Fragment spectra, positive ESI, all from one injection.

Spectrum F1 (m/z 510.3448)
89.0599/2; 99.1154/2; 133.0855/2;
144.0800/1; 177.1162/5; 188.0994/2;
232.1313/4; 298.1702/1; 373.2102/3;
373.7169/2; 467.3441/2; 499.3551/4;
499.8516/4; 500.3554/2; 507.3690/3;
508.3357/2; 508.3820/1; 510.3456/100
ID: Low-mass fragments fit 144.0800 C10H10N+, 133.0855 C6H13O3+, 89.0599 C4H9O2+. Possible markers: 133.0855 (polyethylene glycol unit), 89.0599 (polyethylene glycol unit). RT 487 s.

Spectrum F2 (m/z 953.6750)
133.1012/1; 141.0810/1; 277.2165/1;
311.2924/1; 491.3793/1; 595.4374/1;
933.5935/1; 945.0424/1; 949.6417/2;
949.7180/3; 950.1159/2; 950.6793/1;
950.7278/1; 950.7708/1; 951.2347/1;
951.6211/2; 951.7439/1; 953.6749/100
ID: Best ion formula, uncertain: C48H98NaO16+. Another ion of the same compound would help confirm this. RT 488 s.

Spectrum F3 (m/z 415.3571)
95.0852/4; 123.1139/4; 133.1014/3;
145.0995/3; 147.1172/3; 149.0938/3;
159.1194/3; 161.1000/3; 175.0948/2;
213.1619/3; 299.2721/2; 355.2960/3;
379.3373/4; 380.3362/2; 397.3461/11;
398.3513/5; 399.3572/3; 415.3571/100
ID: Composition C28H47O2+; not identified further. RT 489 s.

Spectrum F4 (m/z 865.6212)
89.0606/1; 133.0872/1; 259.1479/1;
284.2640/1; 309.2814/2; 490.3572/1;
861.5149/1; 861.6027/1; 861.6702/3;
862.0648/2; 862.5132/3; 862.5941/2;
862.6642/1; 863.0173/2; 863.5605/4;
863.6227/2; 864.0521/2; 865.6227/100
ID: Best ion formula, uncertain: C44H90NaO14+. Another ion of the same compound would help confirm this. RT 490 s.

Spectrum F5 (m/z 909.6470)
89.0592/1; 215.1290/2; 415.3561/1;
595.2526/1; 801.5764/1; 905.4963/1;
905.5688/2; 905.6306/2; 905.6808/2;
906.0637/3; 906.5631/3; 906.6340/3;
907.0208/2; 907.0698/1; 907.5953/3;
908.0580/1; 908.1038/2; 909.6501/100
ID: Best ion formula, uncertain: C46H94NaO15+. Another ion of the same compound would help confirm this. RT 490 s.

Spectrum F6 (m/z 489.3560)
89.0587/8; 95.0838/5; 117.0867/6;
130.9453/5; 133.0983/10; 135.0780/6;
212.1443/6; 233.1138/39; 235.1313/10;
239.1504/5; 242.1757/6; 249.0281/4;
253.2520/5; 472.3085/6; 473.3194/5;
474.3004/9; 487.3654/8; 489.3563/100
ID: Best ion formula, uncertain: C30H49O5+. A better scan would help confirm this. RT 490 s.

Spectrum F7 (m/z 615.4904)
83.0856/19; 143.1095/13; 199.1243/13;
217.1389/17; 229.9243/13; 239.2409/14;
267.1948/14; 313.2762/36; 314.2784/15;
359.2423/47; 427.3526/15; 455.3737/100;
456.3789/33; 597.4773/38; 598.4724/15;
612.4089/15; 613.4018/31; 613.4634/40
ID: Neutral losses: H2O to 597.4773. Low-mass fragments fit 83.0856 C6H11+. RT 490 s.

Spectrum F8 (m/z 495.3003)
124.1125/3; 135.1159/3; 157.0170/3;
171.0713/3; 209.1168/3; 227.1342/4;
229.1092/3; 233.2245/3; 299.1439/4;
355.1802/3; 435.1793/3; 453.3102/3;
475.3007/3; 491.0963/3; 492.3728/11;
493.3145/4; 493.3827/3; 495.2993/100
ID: Composition C29H45NaO3P+; not identified further. Another ion of the same compound would help confirm this. RT 492 s.

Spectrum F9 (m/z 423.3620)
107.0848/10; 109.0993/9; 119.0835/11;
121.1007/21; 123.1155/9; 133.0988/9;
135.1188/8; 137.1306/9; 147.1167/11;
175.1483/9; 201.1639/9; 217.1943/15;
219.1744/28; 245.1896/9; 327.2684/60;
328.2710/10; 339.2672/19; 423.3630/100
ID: Likely formula C30H46O ([M+H]+, ion C30H47O+). RT 493 s.
Peaks:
423.3630: C30H47O+ (precursor)
339.2672: C24H35O+ (loss of C6H12)
327.2684: C23H35O+ (loss of C7H12)
245.1896: C17H25O+ (loss of C13H22)
219.1744: C15H23O+
217.1943: C16H25+
201.1639: C15H21+
175.1483: C13H19+
147.1167: C11H15+
123.1155: C9H15+
121.1007: C9H13+
107.0848: C8H11+

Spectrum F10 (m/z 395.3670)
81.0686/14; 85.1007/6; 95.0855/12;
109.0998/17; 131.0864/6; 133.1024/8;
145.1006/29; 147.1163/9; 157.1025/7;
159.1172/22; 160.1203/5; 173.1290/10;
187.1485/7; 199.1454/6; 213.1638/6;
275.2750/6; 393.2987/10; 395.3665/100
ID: Composition C29H47+; not identified further. A better scan would help confirm this. RT 493 s.
Peaks:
395.3665: C29H47+ (precursor)
213.1638: C16H21+ (loss of C13H26)
159.1172: C12H15+
147.1163: C11H15+
145.1006: C11H13+
109.0998: C8H13+
95.0855: C7H11+
85.1007: C6H13+
81.0686: C6H9+

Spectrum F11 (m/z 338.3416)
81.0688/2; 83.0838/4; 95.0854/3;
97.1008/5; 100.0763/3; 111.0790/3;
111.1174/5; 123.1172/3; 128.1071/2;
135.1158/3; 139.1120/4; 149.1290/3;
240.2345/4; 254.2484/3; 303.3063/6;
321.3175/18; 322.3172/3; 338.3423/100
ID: Composition C22H44NO+; not identified further. RT 493 s.

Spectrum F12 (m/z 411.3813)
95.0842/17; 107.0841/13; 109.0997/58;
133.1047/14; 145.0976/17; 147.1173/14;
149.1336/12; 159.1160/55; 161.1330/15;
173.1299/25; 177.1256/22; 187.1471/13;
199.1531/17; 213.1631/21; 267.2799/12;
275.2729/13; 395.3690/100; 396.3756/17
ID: Best ion formula, uncertain: C26H51O3+. A better scan would help confirm this. RT 494 s.

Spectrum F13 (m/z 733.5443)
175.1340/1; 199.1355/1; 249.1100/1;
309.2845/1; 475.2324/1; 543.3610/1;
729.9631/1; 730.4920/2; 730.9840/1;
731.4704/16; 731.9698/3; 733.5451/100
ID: Best ion formula, uncertain: C38H78NaO11+. Another ion of the same compound would help confirm this. RT 494 s.

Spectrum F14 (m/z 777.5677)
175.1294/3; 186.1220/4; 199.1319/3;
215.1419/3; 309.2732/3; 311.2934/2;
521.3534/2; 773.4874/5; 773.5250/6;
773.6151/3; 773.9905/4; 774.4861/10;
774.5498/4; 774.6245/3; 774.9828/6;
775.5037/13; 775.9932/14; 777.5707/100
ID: Best ion formula, uncertain: C40H82NaO12+. Another ion of the same compound would help confirm this. RT 495 s.

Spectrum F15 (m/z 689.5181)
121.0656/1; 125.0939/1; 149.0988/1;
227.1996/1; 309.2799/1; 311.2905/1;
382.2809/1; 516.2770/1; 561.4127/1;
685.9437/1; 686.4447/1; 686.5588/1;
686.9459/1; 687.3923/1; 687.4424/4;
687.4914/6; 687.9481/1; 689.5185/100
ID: Best ion formula, uncertain: C36H74NaO10+. Another ion of the same compound would help confirm this. RT 497 s.
